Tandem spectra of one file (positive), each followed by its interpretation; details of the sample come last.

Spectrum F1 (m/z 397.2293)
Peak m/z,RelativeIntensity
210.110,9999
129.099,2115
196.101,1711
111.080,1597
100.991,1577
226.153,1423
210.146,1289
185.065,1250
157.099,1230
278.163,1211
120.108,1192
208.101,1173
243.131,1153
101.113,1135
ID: Formula: undetermined. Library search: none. RT 211 s.

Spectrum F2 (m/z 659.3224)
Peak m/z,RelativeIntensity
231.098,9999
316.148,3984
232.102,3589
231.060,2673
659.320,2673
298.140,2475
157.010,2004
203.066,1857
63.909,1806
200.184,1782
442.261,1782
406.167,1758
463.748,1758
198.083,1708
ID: Formula: undetermined. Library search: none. RT 190 s.

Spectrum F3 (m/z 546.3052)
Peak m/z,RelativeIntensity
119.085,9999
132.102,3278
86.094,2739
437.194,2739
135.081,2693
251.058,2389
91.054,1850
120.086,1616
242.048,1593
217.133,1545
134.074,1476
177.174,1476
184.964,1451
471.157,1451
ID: Small ions: 132.102 C6H14NO2+, 91.054 C7H7+. Formula: undetermined. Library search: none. RT 370 s.

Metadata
Species: Homo sapiens sputum microbiota with fermented food microbes
MS platform: maXis
Material: cystic fibrosis sputum
Treatment: co-culture with fermented food FF5
Project: CF Sputum vs. Food
